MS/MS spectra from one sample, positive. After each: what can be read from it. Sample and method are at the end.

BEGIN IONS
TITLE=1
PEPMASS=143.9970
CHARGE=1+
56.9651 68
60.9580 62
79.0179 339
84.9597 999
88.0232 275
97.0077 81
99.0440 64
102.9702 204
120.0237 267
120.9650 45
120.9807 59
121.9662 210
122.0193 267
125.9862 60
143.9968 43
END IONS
No annotation. Retention 145 s.

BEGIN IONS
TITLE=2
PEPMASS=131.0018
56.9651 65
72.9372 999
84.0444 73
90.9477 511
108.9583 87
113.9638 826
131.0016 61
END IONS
Likely inorganic or metal-containing ion. Retention 93 s.

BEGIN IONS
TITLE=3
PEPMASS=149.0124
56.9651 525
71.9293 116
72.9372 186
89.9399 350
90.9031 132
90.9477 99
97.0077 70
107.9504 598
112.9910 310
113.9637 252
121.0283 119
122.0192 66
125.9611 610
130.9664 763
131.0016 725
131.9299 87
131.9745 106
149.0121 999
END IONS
Neutral losses: H2O to 131.0016, 2 H2O to 112.9910, C3H9N to 89.9399. Retention 71 s.

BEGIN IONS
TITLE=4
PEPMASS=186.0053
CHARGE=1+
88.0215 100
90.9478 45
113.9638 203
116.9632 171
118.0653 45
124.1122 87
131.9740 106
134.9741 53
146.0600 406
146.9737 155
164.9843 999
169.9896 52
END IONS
Likely inorganic or metal-containing ion. Retention 163 s.

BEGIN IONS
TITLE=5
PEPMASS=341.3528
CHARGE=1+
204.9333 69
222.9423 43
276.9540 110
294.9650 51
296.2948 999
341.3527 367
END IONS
Tentatively N-[3-(dimethylamino)propyl]hexadecanamide, CCCCCCCCCCCCCCCC(=O)NCCCN(C)C or a related isomer (C21H44N2O, [M+H]+). Class: Fatty Acyls. Retention 401 s.
Ranked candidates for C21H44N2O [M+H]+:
N-[3-(dimethylamino)propyl]hexadecanamide, CCCCCCCCCCCCCCCC(=O)NCCCN(C)C, p=0.61
other, p=0.39
Peak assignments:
341.3527 C21H45N2O+ precursor
296.2948 C19H38NO+

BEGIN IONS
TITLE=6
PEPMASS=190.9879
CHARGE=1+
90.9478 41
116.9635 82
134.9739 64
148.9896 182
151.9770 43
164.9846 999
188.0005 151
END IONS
Likely inorganic or metal-containing ion. Retention 40 s.

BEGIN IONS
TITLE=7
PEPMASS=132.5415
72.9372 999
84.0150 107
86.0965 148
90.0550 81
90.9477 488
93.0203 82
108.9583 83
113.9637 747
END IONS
Not annotated. Retention 39 s.

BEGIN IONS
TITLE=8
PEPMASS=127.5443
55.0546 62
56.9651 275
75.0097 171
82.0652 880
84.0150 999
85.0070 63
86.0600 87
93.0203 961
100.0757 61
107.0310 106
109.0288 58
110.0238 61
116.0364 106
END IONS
No annotation. Retention 255 s.

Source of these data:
Mass spectrometer: Q Exactive
Run type: blank
Method: LC-MS/MS, Q Exactive, DDA
Dataset: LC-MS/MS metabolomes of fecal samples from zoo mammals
Tags: Feces
Accession: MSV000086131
